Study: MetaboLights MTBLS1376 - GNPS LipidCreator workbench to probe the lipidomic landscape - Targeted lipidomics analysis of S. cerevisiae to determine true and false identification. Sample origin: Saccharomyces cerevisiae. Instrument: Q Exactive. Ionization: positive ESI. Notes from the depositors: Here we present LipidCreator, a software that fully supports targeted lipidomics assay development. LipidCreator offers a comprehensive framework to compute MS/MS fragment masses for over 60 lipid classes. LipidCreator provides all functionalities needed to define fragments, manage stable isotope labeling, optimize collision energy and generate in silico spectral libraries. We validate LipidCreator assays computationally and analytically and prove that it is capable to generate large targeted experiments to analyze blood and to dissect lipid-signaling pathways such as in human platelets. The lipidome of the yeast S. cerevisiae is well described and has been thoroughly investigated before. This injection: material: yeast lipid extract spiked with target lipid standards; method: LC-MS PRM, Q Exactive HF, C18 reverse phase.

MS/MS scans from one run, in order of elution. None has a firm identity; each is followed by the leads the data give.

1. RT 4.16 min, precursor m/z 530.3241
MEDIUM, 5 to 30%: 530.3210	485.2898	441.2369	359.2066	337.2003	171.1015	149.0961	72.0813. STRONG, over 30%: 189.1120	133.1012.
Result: Candidate ion formulas, none certain: C27H49NO7P+ (84% of fragment height). The first would be C27H48NO7P as [M+H]+. If C27H49NO7P+: peaks explained: 189.1120 C9H17O4+, 171.1015 C9H15O3+, 149.0961 C10H13O+, 133.1012 C10H13+, 72.0813 C4H10N+. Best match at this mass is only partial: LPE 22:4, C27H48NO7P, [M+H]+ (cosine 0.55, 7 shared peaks).

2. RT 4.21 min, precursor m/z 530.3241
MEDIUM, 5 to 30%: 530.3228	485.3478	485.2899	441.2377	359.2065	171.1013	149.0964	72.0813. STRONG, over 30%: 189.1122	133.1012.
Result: Candidate ion formulas, none certain: C27H49NO7P+ (71% of fragment height). The first would be C27H48NO7P as [M+H]+. If C27H49NO7P+: fragment formulas: 189.1122 C9H17O4+, 171.1013 C9H15O3+, 149.0964 C10H13O+, 133.1012 C10H13+, 72.0813 C4H10N+. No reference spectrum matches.

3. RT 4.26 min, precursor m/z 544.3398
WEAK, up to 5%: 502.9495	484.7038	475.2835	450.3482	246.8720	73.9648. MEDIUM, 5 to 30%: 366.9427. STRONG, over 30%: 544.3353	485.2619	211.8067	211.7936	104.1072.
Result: Best ion formula, uncertain: C28H51NO7P+.

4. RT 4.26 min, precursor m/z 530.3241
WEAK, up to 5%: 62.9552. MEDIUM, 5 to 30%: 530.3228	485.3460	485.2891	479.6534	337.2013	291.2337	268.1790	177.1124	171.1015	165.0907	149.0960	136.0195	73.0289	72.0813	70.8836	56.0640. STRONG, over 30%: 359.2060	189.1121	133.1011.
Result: Candidate ion formulas, none certain: C27H49NO7P+ (72% of fragment height). The first would be C27H48NO7P as [M+H]+. If C27H49NO7P+: assigned ions: 189.1121 C9H17O4+, 171.1015 C9H15O3+, 165.0907 C10H13O2+, 149.0960 C10H13O+, 133.1011 C10H13+, 73.0289 C3H5O2+, 72.0813 C4H10N+. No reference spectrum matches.

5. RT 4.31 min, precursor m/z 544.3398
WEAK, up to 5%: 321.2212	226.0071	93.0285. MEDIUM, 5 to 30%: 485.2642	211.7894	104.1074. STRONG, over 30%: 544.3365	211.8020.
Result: Best ion formula, uncertain: C28H51NO7P+. A better scan would help confirm this. Much of the strong signal is not assigned to this ion.

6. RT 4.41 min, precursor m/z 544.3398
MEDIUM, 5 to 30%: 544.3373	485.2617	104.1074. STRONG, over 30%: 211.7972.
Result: Best ion formula, uncertain: C28H51NO7P+. A better scan would help confirm this. Much of the strong signal is not assigned to this ion.

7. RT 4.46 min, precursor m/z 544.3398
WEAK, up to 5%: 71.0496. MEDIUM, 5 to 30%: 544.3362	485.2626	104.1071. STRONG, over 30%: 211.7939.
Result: Best ion formula, uncertain: C28H51NO7P+. Much of the strong signal is not assigned to this ion.

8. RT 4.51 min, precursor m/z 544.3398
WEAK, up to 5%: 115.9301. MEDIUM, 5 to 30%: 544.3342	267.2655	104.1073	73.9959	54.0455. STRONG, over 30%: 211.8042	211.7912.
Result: Best ion formula, uncertain: C28H51NO7P+. A better scan would help confirm this. Much of the strong signal is not assigned to this ion.

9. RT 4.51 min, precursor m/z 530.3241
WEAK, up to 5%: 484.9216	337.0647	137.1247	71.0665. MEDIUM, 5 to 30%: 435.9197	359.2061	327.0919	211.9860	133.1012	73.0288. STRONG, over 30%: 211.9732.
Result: Low-mass fragments fit 133.1012 C10H13+, 73.0288 C3H5O2+. Formula: undetermined. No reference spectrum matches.

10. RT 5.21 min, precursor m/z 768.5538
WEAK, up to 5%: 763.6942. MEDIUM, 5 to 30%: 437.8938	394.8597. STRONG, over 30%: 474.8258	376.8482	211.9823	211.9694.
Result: Best ion formula, uncertain: C43H79NO8P+. A better scan would help confirm this. Much of the strong signal is not assigned to this ion.

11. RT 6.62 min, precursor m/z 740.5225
MEDIUM, 5 to 30%: 640.3817	211.9598. STRONG, over 30%: 594.3763	211.9725	184.0733 [C5H15NO4P+].
Result: The ion is C41H75NO8P+. Class: Glycerophospholipids.

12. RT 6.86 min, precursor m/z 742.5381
MEDIUM, 5 to 30%: 712.9291	546.7889	528.7780. STRONG, over 30%: 465.3937 [C29H53O4+].
Result: Best ion formula, uncertain: C41H77NO8P+. A better scan would help confirm this.

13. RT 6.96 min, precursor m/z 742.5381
MEDIUM, 5 to 30%: 712.9022	546.7865	528.7767. STRONG, over 30%: 465.3936 [C29H53O4+].
Result: Best ion formula, uncertain: C41H77NO8P+. A better scan would help confirm this.

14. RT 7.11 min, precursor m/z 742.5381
MEDIUM, 5 to 30%: 546.7884	528.7772. STRONG, over 30%: 465.3936 [C29H53O4+].
Result: Best ion formula, uncertain: C41H77NO8P+. The call may need more than this one scan.

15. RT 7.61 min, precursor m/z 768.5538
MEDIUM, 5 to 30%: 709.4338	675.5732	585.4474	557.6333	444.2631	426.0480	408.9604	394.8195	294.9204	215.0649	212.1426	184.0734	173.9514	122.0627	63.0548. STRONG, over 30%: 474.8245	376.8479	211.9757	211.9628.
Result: Best ion formula, uncertain: C43H79NO8P+. A better scan would help confirm this. Much of the strong signal is not assigned to this ion.

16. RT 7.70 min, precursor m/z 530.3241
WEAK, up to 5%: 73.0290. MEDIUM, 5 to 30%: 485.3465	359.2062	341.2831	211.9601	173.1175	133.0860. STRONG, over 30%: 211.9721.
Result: Low-mass fragments fit 173.1175 C9H17O3+, 133.0860 C6H13O3+. Formula: undetermined. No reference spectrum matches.

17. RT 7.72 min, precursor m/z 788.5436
WEAK, up to 5%: 215.9856	211.9446	62.9227	59.0435. MEDIUM, 5 to 30%: 211.9588	77.8977. STRONG, over 30%: 211.9711	184.0733 [C5H15NO4P+].
Result: Best ion formula, uncertain: C42H79NO10P+.

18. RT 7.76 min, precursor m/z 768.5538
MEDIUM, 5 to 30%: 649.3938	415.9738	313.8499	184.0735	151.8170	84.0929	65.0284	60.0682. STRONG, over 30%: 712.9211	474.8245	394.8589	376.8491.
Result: Best ion formula, uncertain: C43H79NO8P+.

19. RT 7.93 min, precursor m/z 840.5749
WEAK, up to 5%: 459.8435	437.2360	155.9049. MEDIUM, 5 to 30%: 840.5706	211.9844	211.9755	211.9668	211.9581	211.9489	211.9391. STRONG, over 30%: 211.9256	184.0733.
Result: Best ion formula, uncertain: C46H83NO10P+. A better scan would help confirm this.

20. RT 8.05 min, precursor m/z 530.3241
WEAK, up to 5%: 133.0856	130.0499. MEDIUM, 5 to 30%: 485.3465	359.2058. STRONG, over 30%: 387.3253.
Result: Candidate ion formulas, none certain: C27H49NO7P+ (65% of fragment height). The first would be C27H48NO7P as [M+H]+. If C27H49NO7P+: fragment formulas: 387.3253 C26H43O2+, 130.0499 C5H8NO3+. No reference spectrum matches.

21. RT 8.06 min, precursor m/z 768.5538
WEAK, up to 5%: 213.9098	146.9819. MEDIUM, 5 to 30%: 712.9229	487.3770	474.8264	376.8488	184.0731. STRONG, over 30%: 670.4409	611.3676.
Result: Best ion formula, uncertain: C43H79NO8P+. A better scan would help confirm this.

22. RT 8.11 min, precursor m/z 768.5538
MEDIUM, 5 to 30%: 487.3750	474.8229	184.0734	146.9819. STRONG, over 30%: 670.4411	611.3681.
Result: Best ion formula, uncertain: C43H79NO8P+. A better scan would help confirm this.
